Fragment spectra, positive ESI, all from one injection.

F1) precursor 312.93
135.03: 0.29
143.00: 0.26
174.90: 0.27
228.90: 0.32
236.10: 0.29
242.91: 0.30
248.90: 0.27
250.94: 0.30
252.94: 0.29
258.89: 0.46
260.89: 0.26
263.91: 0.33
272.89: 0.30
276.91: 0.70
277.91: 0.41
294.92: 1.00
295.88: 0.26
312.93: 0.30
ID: Reads as inorganic or metal-containing ion. Estimated probability 0.65. Eluted at 113 s.

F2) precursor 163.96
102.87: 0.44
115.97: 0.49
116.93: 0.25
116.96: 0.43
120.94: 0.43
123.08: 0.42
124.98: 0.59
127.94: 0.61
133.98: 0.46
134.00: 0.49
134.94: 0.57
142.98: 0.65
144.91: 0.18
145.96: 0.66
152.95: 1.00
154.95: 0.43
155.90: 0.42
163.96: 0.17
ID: Reads as inorganic or metal-containing ion. Estimated probability 0.65. Eluted at 79 s.

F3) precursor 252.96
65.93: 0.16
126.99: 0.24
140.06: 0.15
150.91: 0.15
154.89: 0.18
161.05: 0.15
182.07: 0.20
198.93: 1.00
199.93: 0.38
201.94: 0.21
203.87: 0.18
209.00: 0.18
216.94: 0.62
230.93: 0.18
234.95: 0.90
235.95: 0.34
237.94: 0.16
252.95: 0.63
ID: Reads as inorganic or metal-containing ion. Estimated probability 0.65. Eluted at 126 s.

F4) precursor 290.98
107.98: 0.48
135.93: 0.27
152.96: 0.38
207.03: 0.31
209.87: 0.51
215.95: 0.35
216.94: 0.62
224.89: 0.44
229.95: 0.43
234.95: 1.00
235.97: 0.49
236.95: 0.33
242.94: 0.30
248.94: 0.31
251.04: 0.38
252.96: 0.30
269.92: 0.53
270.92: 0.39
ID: Reads as inorganic or metal-containing ion. Estimated probability 0.65. Eluted at 100 s.

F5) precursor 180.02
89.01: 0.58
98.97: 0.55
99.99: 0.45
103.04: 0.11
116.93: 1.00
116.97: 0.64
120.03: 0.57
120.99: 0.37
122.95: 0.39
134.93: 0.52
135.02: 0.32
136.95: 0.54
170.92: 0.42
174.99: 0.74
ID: Reads as inorganic or metal-containing ion. Estimated probability 0.65. Eluted at 73 s.

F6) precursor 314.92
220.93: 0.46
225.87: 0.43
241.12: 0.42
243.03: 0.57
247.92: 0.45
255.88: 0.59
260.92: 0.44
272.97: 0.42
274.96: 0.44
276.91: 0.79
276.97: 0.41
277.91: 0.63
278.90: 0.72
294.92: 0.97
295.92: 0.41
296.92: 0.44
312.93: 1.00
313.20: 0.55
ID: Reads as inorganic or metal-containing ion. Estimated probability 0.65. Eluted at 101 s.

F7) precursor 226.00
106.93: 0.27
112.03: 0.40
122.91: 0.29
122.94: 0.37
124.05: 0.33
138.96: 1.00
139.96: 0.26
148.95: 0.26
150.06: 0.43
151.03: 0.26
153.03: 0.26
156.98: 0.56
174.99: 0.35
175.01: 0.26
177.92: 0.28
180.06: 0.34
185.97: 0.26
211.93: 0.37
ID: Reads as inorganic or metal-containing ion. Estimated probability 0.65. Eluted at 141 s.

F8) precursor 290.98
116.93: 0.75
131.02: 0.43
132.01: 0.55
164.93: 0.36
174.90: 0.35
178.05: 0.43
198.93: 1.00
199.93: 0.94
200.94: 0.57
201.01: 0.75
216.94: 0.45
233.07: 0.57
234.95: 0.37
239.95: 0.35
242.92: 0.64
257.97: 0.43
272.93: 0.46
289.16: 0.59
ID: Reads as inorganic or metal-containing ion. Estimated probability 0.65. Eluted at 146 s.

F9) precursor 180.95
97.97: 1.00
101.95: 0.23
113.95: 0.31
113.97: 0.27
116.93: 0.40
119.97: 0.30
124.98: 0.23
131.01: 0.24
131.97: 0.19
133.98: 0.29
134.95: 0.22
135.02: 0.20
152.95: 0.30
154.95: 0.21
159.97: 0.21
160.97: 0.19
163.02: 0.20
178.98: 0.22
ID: Reads as inorganic or metal-containing ion. Estimated probability 0.65. Eluted at 81 s.

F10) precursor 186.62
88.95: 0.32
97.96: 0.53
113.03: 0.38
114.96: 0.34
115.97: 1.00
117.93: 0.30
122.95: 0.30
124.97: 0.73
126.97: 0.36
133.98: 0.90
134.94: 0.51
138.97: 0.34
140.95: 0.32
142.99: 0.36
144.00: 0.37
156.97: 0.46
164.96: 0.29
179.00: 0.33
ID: Reads as inorganic or metal-containing ion. Estimated probability 0.65. Eluted at 107 s.

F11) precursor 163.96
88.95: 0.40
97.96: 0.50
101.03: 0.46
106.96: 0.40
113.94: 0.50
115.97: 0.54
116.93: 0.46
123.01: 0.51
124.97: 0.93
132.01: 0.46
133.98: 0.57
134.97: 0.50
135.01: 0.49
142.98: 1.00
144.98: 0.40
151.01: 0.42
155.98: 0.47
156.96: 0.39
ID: Reads as inorganic or metal-containing ion. Estimated probability 0.65. Eluted at 128 s.

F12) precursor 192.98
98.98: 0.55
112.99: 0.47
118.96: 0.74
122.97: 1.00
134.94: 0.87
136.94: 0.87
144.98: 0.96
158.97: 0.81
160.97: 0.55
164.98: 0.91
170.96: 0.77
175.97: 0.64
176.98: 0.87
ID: Reads as inorganic or metal-containing ion. Estimated probability 0.65. Eluted at 99 s.

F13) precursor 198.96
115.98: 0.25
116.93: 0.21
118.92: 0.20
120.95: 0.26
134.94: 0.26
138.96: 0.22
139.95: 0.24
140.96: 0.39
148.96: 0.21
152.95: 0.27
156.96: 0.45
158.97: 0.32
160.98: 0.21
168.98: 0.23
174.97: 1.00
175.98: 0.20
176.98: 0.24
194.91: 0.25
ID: Reads as inorganic or metal-containing ion. Estimated probability 0.65. Eluted at 128 s.

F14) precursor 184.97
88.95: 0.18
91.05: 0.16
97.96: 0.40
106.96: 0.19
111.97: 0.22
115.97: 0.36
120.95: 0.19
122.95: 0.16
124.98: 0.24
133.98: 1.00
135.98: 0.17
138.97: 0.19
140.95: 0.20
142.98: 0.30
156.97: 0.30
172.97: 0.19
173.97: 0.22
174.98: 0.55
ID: Reads as inorganic or metal-containing ion. Estimated probability 0.80. Eluted at 109 s.

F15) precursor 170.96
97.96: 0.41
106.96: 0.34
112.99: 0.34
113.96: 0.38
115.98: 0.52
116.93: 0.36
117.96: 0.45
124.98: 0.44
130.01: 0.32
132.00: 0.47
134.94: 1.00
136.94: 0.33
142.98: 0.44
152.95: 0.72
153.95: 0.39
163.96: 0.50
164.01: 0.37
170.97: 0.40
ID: Reads as inorganic or metal-containing ion. Estimated probability 0.65. Eluted at 122 s.

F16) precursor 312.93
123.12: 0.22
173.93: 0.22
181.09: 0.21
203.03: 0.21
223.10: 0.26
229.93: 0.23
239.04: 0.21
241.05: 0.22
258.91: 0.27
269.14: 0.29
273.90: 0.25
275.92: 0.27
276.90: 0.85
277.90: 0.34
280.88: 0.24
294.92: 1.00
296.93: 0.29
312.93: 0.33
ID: Reads as inorganic or metal-containing ion. Estimated probability 0.65. Eluted at 76 s.

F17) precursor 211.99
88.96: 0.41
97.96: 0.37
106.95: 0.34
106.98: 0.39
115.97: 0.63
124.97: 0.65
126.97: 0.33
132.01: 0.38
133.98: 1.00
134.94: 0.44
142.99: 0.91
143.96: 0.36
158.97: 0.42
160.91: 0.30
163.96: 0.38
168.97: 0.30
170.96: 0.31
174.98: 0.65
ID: Reads as inorganic or metal-containing ion. Estimated probability 0.65. Eluted at 139 s.

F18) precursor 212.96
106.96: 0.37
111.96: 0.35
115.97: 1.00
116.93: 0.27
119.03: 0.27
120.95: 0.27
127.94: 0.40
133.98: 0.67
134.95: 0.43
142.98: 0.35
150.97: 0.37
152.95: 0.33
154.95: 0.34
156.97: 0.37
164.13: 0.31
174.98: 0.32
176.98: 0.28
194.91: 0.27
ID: Reads as inorganic or metal-containing ion. Estimated probability 0.65. Eluted at 146 s.

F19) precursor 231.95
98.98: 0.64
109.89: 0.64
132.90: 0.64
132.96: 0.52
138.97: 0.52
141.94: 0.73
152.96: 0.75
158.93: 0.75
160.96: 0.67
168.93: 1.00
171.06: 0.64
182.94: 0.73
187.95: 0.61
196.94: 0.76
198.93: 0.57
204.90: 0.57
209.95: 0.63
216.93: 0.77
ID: Reads as inorganic or metal-containing ion. Estimated probability 0.65. Eluted at 116 s.

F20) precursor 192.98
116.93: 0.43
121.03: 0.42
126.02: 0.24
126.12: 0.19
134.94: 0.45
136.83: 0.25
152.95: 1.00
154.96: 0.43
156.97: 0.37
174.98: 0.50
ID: Reads as inorganic or metal-containing ion. Estimated probability 0.65. Eluted at 103 s.

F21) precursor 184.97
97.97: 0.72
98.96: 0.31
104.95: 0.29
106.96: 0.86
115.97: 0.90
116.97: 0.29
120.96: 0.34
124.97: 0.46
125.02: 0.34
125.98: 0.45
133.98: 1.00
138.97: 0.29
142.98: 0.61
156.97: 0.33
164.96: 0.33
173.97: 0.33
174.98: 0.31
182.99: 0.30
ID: Reads as inorganic or metal-containing ion. Estimated probability 0.65. Eluted at 149 s.

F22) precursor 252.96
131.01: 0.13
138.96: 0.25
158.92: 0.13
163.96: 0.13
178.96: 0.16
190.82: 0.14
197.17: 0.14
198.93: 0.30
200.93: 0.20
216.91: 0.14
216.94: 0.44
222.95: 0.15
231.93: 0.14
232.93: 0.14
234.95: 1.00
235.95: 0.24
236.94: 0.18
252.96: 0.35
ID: Reads as inorganic or metal-containing ion. Estimated probability 0.65. Eluted at 147 s.

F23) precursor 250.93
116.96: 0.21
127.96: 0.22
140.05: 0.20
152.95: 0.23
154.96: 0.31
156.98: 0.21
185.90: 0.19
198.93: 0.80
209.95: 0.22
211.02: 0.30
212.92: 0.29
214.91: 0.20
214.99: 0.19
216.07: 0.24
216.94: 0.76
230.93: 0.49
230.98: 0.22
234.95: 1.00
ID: Reads as inorganic or metal-containing ion. Estimated probability 0.65. Eluted at 77 s.

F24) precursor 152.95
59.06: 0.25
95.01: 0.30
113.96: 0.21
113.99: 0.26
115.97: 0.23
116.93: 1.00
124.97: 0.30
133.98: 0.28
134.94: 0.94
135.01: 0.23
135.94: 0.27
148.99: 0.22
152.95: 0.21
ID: Reads as inorganic or metal-containing ion. Estimated probability 0.65. Eluted at 139 s.

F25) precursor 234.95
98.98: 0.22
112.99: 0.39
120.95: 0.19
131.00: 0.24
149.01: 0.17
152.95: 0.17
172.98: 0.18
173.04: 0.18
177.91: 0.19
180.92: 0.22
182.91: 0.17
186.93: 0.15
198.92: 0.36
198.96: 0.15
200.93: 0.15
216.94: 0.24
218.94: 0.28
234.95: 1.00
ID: Reads as inorganic or metal-containing ion. Estimated probability 0.65. Eluted at 139 s.

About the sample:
Source given for the study: Bryozoan and Tunicates
Mass spectrometer: maXis
Study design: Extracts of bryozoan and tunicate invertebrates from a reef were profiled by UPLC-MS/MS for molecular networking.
Preparation in this study: Invertebrate extracts analysed by UPLC-MS/MS on a maXis instrument.
Method: UPLC-MS/MS, maXis
Material: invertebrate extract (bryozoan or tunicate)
Dataset: Moorea Reef Invertebrate Interactions UPLC MS/MS
